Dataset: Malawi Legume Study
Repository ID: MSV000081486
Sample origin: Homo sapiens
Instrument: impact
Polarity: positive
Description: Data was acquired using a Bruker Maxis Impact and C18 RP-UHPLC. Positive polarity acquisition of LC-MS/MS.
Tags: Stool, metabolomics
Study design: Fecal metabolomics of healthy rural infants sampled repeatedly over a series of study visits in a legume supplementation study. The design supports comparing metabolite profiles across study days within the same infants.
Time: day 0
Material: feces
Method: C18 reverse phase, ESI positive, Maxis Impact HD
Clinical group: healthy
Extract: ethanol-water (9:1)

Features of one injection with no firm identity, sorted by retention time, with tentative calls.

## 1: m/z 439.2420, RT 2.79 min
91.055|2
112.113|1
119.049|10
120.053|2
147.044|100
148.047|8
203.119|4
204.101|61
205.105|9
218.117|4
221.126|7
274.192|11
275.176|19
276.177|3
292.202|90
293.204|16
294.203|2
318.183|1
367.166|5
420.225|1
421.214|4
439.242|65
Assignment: [M+H]+ of C25H31N3O4; best candidate, uncertain: Dicoumaroyl Spermidine, O=C(C=Cc1ccc(O)cc1)NCCCCNCCCNC(=O)C=Cc1ccc(O)cc1. The selected precursor is its M+1 isotope peak.

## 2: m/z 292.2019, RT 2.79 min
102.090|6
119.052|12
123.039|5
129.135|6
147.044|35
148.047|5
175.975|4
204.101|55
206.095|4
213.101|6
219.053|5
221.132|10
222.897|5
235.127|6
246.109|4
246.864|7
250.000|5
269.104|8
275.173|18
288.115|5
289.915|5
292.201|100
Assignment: Best ion formula, uncertain: C16H26N3O2+. Possibly formed in the source.

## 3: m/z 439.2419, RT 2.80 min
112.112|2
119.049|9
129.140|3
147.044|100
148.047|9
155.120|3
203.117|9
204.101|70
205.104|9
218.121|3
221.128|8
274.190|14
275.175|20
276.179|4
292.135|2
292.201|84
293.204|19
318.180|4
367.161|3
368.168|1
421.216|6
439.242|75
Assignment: [M+H]+ of C25H31N3O4; probably Dicoumaroyl Spermidine, O=C(C=Cc1ccc(O)cc1)NCCCCNCCCNC(=O)C=Cc1ccc(O)cc1 or a near isomer. The selected precursor is its M+1 isotope peak.

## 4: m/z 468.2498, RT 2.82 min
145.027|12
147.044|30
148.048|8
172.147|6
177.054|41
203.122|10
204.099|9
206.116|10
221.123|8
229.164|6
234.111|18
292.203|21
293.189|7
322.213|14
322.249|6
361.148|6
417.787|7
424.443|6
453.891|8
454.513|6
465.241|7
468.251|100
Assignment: Main product ions: 322.213 C17H28N3O3+, 292.203 C16H26N3O2+, 177.054 C10H9O3+, 147.044 C9H7O2+. C26H34N3O5+; most likely C26H33N3O5 as [M+H]+. No structure assigned.
Structure candidates for C26H33N3O5 [M+H]+, most likely first: COc1cc(C=CC(=O)NCCCNCCCCNC(=O)C=Cc2ccc(O)cc2)ccc1O (18%) | COc1cc(C=CC(=O)NCCCCNCCCNC(=O)C=Cc2ccc(O)cc2)ccc1O (16%) | COc1cc(C=CC(=O)N(CCCN)CCCCNC(=O)C=Cc2ccc(O)cc2)ccc1O (8%) | COc1cc(C=CC(=O)NCCCCN(CCCN)C(=O)C=Cc2ccc(O)cc2)ccc1O (4%) | COc1cc(C=CC(=O)N(CCCCN)CCCNC(=O)C=Cc2ccc(O)cc2)ccc1O (3%) | something else (51%)

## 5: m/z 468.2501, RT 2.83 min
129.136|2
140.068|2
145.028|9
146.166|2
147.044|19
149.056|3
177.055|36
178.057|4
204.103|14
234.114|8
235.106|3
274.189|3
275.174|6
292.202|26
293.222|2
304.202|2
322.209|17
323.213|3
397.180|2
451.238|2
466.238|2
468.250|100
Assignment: [M+H]+ of C26H33N3O5; a weak lead is COc1cc(C=CC(=O)N(CCCCN)CCCNC(=O)C=Cc2ccc(O)cc2)ccc1O or something close to it.
Structure candidates for C26H33N3O5 [M+H]+, most likely first: COc1cc(C=CC(=O)N(CCCCN)CCCNC(=O)C=Cc2ccc(O)cc2)ccc1O (23%) | COc1cc(C=CC(=O)NCCCCNCCCNC(=O)C=Cc2ccc(O)cc2)ccc1O (8%) | COc1cc(C=CC(=O)NCCCCN(CCCN)C(=O)C=Cc2ccc(O)cc2)ccc1O (3%) | something else (66%)

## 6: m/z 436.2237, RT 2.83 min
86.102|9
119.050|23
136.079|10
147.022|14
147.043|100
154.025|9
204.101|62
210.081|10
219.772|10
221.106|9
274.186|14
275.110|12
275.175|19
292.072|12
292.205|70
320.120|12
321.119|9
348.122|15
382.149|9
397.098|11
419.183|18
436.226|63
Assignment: Best ion formula, uncertain: C25H30N3O4+.

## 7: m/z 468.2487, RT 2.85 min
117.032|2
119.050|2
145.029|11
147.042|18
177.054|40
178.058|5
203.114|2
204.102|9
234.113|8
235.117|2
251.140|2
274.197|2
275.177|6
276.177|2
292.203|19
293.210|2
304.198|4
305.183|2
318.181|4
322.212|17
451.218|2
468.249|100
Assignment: Fragment formulas: 322.212 C17H28N3O3+, 292.203 C16H26N3O2+, 177.054 C10H9O3+, 145.029 C9H5O2+. [M+H]+ of C26H33N3O5; a weak lead is COc1cc(C=CC(=O)NCCCCN(CCCN)C(=O)C=Cc2ccc(O)cc2)ccc1O or something close to it. Likely class: Cinnamic acids and derivatives.
Structure candidates for C26H33N3O5 [M+H]+, most likely first: COc1cc(C=CC(=O)NCCCCN(CCCN)C(=O)C=Cc2ccc(O)cc2)ccc1O (12%) | COc1cc(C=CC(=O)NCCCCNCCCNC(=O)C=Cc2ccc(O)cc2)ccc1O (11%) | COc1cc(C=CC(=O)N(CCCCN)CCCNC(=O)C=Cc2ccc(O)cc2)ccc1O (10%) | COc1cc(C=CC(=O)NCCCNCCCCNC(=O)C=Cc2ccc(O)cc2)ccc1O (5%) | something else (62%)

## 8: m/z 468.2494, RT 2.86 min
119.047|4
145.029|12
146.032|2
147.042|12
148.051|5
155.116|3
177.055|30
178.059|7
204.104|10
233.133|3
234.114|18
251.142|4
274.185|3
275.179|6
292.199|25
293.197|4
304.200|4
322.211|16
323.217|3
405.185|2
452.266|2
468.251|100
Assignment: [M+H]+ of C26H33N3O5; a weak lead is COc1cc(C=CC(=O)NCCCCNCCCNC(=O)C=Cc2ccc(O)cc2)ccc1O or something close to it.
Structure candidates for C26H33N3O5 [M+H]+, most likely first: COc1cc(C=CC(=O)N(CCCCN)CCCNC(=O)C=Cc2ccc(O)cc2)ccc1O (8%) | COc1cc(C=CC(=O)NCCCNCCCCNC(=O)C=Cc2ccc(O)cc2)ccc1O (6%) | COc1cc(C=CC(=O)NCCCCNCCCNC(=O)C=Cc2ccc(O)cc2)ccc1O (6%) | COc1cc(C=CC(=O)NCCCN(CCCCN)C(=O)C=Cc2ccc(O)cc2)ccc1O (3%) | something else (77%)

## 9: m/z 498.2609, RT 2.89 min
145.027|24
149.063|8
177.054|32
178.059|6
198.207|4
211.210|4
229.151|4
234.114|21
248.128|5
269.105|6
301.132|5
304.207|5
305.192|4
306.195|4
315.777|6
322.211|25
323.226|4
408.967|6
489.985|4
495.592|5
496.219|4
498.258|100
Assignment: [M+H]+ of C27H35N3O6; probably Di-feruloyl-spermidine, COc1cc(C=CC(=O)NCCCCNCCCNC(=O)C=Cc2ccc(O)c(OC)c2)ccc1O or a near isomer.
Structure candidates for C27H35N3O6 [M+H]+, most likely first: Di-feruloyl-spermidine, COc1cc(C=CC(=O)NCCCCNCCCNC(=O)C=Cc2ccc(O)c(OC)c2)ccc1O (44%) | COc1cc(C=CC(=O)NCCCCN(CCCN)C(=O)C=Cc2ccc(O)c(OC)c2)ccc1O (10%) | COc1cc(C=CC(=O)N(CCCCNCCCN)C(=O)C=Cc2ccc(O)c(OC)c2)ccc1O (7%) | COc1cc(C=CC(=O)NCCCN(CCCCN)C(=O)C=Cc2ccc(O)c(OC)c2)ccc1O (7%) | something else (32%)

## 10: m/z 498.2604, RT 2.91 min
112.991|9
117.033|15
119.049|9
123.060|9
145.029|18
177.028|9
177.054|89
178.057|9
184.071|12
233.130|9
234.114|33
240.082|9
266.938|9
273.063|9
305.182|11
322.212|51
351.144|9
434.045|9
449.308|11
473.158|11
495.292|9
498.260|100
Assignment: [M+H]+ of C27H35N3O6; probably Di-feruloyl-spermidine, COc1cc(C=CC(=O)NCCCCNCCCNC(=O)C=Cc2ccc(O)c(OC)c2)ccc1O or a near isomer.
Structure candidates for C27H35N3O6 [M+H]+, most likely first: Di-feruloyl-spermidine, COc1cc(C=CC(=O)NCCCCNCCCNC(=O)C=Cc2ccc(O)c(OC)c2)ccc1O (44%) | COc1cc(C=CC(=O)NCCCCN(CCCN)C(=O)C=Cc2ccc(O)c(OC)c2)ccc1O (10%) | COc1cc(C=CC(=O)NCCCN(CCCCN)C(=O)C=Cc2ccc(O)c(OC)c2)ccc1O (6%) | COc1cc(C=CC(=O)N(CCCCNCCCN)C(=O)C=Cc2ccc(O)c(OC)c2)ccc1O (3%) | COc1cc(C=CC(=O)NCCCCNCCCCNC(=O)C=Cc2ccc(O)c(O)c2)ccc1O (in silico) (3%) | something else (34%)

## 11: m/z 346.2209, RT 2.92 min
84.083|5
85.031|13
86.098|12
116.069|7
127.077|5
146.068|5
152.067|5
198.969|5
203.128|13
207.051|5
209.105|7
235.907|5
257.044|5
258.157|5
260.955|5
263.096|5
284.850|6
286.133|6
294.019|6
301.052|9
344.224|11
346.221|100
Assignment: Best ion formula, uncertain: C17H32NO6+. This scan alone may not settle the call.

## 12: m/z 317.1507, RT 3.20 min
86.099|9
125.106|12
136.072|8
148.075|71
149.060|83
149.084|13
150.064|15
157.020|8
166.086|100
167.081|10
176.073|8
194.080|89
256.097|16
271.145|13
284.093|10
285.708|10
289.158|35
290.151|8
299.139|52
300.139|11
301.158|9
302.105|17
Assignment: Losses from the precursor: CH2O2 to 271.145. Best ion formula, uncertain: C17H21N2O4+.

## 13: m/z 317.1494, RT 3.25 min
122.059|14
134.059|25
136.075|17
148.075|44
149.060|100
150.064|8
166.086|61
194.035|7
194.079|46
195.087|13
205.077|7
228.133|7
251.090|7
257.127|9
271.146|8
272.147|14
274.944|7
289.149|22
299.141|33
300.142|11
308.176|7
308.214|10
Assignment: C17H21N2O4+; most likely C17H20N2O4 as [M+H]+. No structure assigned.

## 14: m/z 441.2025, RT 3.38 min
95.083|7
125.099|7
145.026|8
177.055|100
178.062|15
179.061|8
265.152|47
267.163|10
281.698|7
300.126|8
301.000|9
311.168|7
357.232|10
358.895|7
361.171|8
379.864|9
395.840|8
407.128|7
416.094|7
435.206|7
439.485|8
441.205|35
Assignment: [M+H]+ of C24H28N2O6; probably Diferuloyl putrescine, COc1cc(C=CC(=O)NCCCCNC(=O)C=Cc2ccc(O)c(OC)c2)ccc1O or a near isomer. Likely class: Cinnamic acids and derivatives.
Structure candidates for C24H28N2O6 [M+H]+, most likely first: Diferuloyl putrescine, COc1cc(C=CC(=O)NCCCCNC(=O)C=Cc2ccc(O)c(OC)c2)ccc1O (45%) | COc1ccc(C=CC(=O)NCCCCNC(=O)C=Cc2ccc(OC)c(O)c2)cc1O (12%) | something else (43%)

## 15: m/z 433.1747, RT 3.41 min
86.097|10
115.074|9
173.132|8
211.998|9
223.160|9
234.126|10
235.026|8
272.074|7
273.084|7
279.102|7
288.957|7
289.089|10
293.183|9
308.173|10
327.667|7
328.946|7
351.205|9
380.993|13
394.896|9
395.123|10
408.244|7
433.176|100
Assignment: Ion formula C23H26N2NaO5+; adduct and structure open. Another ion of the same compound would help confirm this.

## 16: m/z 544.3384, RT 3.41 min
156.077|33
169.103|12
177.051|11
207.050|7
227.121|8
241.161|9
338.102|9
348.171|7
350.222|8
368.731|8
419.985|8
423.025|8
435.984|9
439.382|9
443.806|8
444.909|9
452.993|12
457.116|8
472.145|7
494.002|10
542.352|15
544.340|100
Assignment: Best ion formula, uncertain: C30H46N3O6+. This scan alone may not settle the call.

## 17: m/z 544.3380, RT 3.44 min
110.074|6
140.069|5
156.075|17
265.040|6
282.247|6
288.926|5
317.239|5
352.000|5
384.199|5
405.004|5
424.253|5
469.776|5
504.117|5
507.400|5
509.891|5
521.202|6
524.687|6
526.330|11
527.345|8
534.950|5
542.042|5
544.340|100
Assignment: Losses from the precursor: H2O to 526.330. Best ion formula, uncertain: C30H46N3O6+. This scan alone may not settle the call.

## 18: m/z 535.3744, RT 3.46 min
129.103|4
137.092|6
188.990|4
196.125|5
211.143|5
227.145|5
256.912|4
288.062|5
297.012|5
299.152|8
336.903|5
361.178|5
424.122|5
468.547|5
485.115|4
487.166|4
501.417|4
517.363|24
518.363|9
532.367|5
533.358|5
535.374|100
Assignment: Losses from the precursor: H2O to 517.363. Best ion formula, uncertain: C30H51N2O6+.

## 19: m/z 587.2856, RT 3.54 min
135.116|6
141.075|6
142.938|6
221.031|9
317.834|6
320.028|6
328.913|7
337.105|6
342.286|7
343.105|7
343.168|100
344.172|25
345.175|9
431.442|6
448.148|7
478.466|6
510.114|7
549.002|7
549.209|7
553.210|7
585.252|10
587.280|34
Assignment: C33H39N4O6+; most likely C33H38N4O6 as [M+H]+. No structure assigned. Likely class: Tetrapyrroles and derivatives. This scan alone may not settle the call.
Structure candidates for C33H38N4O6 [M+H]+, most likely first: C=CC1=C(C)C(Cc2[nH]c(C=C3N=C(CC4NC(=O)C(C)=C4C=C)C(C)=C3CCC(=O)O)c(CCC(=O)O)c2C)NC1=O (in silico) (12%) | something else (88%)

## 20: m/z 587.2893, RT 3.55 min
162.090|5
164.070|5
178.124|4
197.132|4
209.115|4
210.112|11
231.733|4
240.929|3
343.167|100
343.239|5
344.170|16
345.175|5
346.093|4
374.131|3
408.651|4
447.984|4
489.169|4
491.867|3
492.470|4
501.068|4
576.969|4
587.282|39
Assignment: C33H39N4O6+; most likely C33H38N4O6 as [M+H]+. No structure assigned. Likely class: Tetrapyrroles and derivatives. This scan alone may not settle the call.
Structure candidates for C33H38N4O6 [M+H]+, most likely first: C=CC1=C(C)C(Cc2[nH]c(C=C3N=C(CC4NC(=O)C(C)=C4C=C)C(C)=C3CCC(=O)O)c(CCC(=O)O)c2C)NC1=O (in silico) (12%) | something else (88%)

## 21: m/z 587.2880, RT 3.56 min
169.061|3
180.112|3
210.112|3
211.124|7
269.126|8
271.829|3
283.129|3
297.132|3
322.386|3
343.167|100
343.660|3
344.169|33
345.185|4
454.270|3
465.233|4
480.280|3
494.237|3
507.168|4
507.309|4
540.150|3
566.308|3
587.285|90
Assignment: C33H39N4O6+; most likely C33H38N4O6 as [M+H]+. No structure assigned. Likely class: Tetrapyrroles and derivatives. This scan alone may not settle the call.
Structure candidates for C33H38N4O6 [M+H]+, most likely first: C=CC1=C(C)C(Cc2[nH]c(C=C3N=C(CC4NC(=O)C(C)=C4C=C)C(C)=C3CCC(=O)O)c(CCC(=O)O)c2C)NC1=O (in silico) (12%) | something else (88%)

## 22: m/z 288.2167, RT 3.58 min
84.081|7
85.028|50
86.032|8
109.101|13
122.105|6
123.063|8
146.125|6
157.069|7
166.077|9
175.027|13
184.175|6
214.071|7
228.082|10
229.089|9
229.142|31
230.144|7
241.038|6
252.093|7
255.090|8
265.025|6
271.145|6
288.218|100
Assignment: Peaks explained: 109.101 C8H13+, 85.028 C4H5O2+, 84.081 C5H10N+. Ion formula C15H30NO4+; adduct and structure open.
